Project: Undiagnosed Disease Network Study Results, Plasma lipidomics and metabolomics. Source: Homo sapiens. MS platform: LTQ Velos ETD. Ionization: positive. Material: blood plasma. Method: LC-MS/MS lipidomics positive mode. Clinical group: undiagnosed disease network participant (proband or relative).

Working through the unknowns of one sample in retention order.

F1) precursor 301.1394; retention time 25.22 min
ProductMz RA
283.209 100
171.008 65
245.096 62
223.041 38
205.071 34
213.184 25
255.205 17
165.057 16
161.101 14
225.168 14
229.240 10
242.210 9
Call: Composition C16H22NaO4+; not identified further. Another ion of the same compound would help confirm this.

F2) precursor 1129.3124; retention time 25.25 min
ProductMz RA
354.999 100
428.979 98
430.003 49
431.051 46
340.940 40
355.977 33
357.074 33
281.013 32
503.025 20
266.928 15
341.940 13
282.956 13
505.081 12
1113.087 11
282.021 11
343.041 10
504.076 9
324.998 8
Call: Likely siloxane background ion. This scan alone may not settle the call.

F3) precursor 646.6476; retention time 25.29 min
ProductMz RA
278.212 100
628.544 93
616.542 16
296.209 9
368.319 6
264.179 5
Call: Composition C43H84NO2+; not identified further. This scan alone may not settle the call. Much of the strong signal is not assigned to this ion.

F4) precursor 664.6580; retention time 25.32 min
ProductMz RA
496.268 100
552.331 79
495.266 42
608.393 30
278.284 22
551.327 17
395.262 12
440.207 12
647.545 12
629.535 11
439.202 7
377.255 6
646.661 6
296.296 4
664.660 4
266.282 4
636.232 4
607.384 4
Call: Best ion formula, uncertain: C43H86NO3+. Much of the strong signal is not assigned to this ion.

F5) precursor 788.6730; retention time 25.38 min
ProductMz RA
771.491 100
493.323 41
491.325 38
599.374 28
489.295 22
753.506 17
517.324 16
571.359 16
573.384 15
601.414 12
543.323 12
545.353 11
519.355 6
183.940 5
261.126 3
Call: Composition C49H90NO6+; not identified further. This scan alone may not settle the call. Much of the strong signal is not assigned to this ion.

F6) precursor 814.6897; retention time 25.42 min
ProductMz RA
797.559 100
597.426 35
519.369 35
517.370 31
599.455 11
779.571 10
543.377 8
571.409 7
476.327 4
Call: Best ion formula, uncertain: C51H92NO6+. This scan alone may not settle the call. Much of the strong signal is not assigned to this ion.

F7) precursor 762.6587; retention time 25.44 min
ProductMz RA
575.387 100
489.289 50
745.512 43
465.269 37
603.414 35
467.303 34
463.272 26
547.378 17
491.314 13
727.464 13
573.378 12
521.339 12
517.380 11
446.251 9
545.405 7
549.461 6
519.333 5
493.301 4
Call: Composition C47H88NO6+; not identified further. This scan alone may not settle the call. Much of the strong signal is not assigned to this ion.

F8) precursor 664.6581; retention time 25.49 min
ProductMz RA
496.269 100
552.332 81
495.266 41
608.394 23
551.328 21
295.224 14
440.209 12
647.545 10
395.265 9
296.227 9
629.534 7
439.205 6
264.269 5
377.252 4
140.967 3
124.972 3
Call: Best ion formula, uncertain: C43H86NO3+. Much of the strong signal is not assigned to this ion.

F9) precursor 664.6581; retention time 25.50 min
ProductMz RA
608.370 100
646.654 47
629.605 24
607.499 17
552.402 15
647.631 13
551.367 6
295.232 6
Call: Best ion formula, uncertain: C43H86NO3+. Much of the strong signal is not assigned to this ion.

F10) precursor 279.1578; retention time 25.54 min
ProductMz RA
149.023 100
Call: Ion C16H23O4+, likely [M+H]+ of C16H22O4; structure open. Class: Benzene and substituted derivatives.
Assigned peaks: 149.023 = C8H5O3+
Chance of each structure for C16H22O4 [M+H]+: Dibutyl phthalate, CCCCOC(=O)c1ccccc1C(=O)OCCCC 0.27; Diisobutyl phthalate, CC(C)COC(=O)c1ccccc1C(=O)OCC(C)C 0.08; Octyl hydrogen phthalate, CCCCCCCCOC(=O)c1ccccc1C(=O)O 0.06; something else 0.59

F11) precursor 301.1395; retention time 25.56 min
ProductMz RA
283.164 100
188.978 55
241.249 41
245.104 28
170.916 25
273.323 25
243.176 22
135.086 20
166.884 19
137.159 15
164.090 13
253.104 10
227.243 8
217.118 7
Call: Best ion formula, uncertain: C16H22NaO4+. This scan alone may not settle the call.

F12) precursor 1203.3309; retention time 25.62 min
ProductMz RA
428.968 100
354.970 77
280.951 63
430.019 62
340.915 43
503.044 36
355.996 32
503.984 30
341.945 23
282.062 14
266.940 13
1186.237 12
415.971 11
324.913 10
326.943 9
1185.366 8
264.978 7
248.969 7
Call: Likely siloxane background ion. This scan alone may not settle the call.

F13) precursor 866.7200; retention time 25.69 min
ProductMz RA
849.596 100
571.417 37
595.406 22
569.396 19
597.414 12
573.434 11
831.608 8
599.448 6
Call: Best ion formula, uncertain: C55H96NO6+. Much of the strong signal is not assigned to this ion.

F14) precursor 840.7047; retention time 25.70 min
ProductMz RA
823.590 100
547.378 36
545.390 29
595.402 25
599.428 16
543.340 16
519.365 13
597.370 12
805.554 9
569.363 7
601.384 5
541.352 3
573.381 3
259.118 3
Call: Best ion formula, uncertain: C53H94NO6+. Much of the strong signal is not assigned to this ion.

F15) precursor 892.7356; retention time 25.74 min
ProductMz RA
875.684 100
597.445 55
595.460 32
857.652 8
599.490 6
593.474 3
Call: Best ion formula, uncertain: C57H98NO6+. Much of the strong signal is not assigned to this ion.

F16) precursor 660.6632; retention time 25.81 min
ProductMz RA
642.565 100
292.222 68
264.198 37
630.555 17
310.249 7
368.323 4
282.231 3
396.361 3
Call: Composition C44H86NO2+; not identified further. This scan alone may not settle the call. Much of the strong signal is not assigned to this ion.

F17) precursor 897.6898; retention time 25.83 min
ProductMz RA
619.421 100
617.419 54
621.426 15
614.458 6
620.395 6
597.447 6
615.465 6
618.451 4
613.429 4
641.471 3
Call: Composition C57H94NaO6+; not identified further. This scan alone may not settle the call.

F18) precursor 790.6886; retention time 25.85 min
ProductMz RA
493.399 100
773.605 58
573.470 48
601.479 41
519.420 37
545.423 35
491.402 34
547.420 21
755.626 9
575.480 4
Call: Best ion formula, uncertain: C49H92NO6+. Much of the strong signal is not assigned to this ion.

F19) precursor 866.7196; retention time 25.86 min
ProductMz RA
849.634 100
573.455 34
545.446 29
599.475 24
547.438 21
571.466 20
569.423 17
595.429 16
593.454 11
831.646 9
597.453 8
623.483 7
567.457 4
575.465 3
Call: Best ion formula, uncertain: C55H96NO6+. Much of the strong signal is not assigned to this ion.

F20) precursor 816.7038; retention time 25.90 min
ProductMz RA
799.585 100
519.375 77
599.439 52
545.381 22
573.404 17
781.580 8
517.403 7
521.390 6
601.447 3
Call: Composition C51H94NO6+; not identified further. This scan alone may not settle the call. Much of the strong signal is not assigned to this ion.

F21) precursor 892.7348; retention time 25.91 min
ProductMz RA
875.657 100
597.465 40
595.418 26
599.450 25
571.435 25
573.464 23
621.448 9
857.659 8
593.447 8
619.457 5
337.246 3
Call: Best ion formula, uncertain: C57H98NO6+. Much of the strong signal is not assigned to this ion.

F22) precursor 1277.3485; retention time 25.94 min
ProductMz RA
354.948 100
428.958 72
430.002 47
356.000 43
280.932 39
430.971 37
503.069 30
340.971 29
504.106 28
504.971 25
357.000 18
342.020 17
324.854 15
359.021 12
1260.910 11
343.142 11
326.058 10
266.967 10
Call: Likely siloxane background ion. This scan alone may not settle the call.

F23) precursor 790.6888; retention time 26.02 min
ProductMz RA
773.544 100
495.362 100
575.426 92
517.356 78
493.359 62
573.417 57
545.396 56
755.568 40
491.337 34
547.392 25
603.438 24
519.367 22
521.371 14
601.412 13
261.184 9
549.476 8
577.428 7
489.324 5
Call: Best ion formula, uncertain: C49H92NO6+. Much of the strong signal is not assigned to this ion.

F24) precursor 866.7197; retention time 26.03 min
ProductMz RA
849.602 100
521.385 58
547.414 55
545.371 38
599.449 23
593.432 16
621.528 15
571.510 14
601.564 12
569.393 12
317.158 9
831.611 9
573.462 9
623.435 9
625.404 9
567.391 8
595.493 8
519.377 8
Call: Best ion formula, uncertain: C55H96NO6+.

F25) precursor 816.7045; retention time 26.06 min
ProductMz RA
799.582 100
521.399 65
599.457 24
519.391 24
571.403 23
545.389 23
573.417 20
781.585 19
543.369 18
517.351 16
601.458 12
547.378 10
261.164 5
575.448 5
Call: Composition C51H94NO6+; not identified further. This scan alone may not settle the call. Much of the strong signal is not assigned to this ion.
